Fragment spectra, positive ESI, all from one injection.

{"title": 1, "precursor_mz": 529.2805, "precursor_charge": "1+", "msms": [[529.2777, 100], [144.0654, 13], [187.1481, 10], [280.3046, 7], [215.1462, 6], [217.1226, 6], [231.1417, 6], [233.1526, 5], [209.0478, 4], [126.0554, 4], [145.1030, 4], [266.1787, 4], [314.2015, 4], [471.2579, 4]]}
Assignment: Ion formula probably C30H41O8+. Another ion of the same compound would help confirm this. RT 5.1 min.

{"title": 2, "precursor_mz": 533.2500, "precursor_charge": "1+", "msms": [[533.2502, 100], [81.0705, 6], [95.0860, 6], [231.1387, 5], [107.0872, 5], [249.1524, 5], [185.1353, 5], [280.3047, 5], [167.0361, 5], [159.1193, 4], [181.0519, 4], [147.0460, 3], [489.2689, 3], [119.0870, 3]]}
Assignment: The ion is C30H38NaO7+. Another ion of the same compound would help confirm this. RT 5.1 min.

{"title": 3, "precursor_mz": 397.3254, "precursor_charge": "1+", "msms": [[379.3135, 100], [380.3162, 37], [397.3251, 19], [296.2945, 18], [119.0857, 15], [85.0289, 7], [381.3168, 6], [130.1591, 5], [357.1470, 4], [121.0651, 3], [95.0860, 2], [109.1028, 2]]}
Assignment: Small ions: 130.1591 C8H20N+, 119.0857 C9H11+, 85.0289 C4H5O2+. No formula scored well. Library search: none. RT 5.2 min.

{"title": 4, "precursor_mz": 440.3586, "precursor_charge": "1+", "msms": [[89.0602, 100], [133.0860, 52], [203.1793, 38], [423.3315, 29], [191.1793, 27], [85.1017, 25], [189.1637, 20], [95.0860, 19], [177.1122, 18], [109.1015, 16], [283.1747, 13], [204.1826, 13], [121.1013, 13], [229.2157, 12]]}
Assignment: [M+NH4]+ of C22H46O7; a weak lead is CCCCCCCCCCOCCOCCOCCOCCOCCOCCO or something close to it. Class: Organooxygen compounds. RT 5.2 min.
Structure candidates for C22H46O7 [M+NH4]+, most likely first: CCCCCCCCCCOCCOCCOCCOCCOCCOCCO 0.44; CC(C)CCCCCCCOCCOCCOCCOCCOCCOCCO 0.05; not listed 0.51
Peaks: m/z 423.3315 C22H47O7+ loss of NH3; m/z 283.1747 C12H27O7+ loss of C10H23N; m/z 229.2157 C14H29O2+; m/z 203.1793 C15H23+; m/z 191.1793 C14H23+; m/z 189.1637 C14H21+; m/z 177.1122 C8H17O4+; m/z 133.0860 C6H13O3+; m/z 121.1013 C9H13+; m/z 109.1015 C8H13+; m/z 95.0860 C7H11+; m/z 89.0602 C4H9O2+; m/z 85.1017 C6H13+

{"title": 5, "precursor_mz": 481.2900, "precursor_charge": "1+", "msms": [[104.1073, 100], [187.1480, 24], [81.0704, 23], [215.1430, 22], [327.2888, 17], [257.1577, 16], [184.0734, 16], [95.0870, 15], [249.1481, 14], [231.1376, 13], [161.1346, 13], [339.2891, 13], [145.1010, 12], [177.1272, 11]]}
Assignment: Small ions: 145.1010 C11H13+, 104.1073 C5H14NO+, 81.0704 C6H9+. Commonly read as 104.1073 (choline), though other structures fit. Formula candidates: C25H41N2O7+, score 0.33. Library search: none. RT 5.2 min.

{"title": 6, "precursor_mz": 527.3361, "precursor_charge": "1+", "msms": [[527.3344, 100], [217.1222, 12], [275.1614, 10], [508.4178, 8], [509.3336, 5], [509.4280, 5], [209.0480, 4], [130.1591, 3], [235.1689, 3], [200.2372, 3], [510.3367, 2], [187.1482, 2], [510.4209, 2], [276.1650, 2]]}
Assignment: Small ions: 130.1591 C8H20N+. No formula scored well. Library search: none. RT 5.3 min.

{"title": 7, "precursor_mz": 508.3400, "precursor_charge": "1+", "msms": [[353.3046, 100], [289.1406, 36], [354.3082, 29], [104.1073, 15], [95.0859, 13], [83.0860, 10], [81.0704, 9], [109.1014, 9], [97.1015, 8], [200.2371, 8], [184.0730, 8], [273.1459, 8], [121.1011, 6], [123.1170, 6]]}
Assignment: Ion formula probably C25H51NO7P+. RT 5.3 min.
Peaks: m/z 353.3046 C22H41O3+ loss of C3H10NO4P; m/z 289.1406 C10H26O7P+; m/z 273.1459 C10H26O6P+; m/z 200.2371 C13H30N+; m/z 184.0730 C5H15NO4P+; m/z 123.1170 C9H15+; m/z 121.1011 C9H13+; m/z 109.1014 C8H13+; m/z 104.1073 C5H14NO+; m/z 97.1015 C7H13+; m/z 95.0859 C7H11+; m/z 83.0860 C6H11+; m/z 81.0704 C6H9+

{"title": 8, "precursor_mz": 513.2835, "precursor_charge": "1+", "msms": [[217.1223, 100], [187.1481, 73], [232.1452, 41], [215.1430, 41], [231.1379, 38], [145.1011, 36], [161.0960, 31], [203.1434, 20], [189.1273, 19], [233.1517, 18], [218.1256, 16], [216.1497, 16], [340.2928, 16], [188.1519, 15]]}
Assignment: Ion formula probably C30H41O7+. RT 5.3 min.
Peaks: m/z 232.1452 C15H20O2+•; m/z 231.1379 C15H19O2+; m/z 217.1223 C14H17O2+; m/z 215.1430 C15H19O+; m/z 203.1434 C14H19O+; m/z 189.1273 C13H17O+; m/z 187.1481 C14H19+; m/z 161.0960 C11H13O+; m/z 145.1011 C11H13+

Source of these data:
Source given for the study: Homo sapiens
MS platform: Q Exactive
Preparation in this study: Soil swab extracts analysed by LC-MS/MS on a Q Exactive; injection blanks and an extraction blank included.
This injection: time: 6 days since placement; health: post rupture; setting: pine forest; material: soil beneath corpse left hip; treatment: corpse decomposition
Project: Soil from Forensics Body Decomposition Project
Tags: Corpse, Swab, Decomposition
Accession: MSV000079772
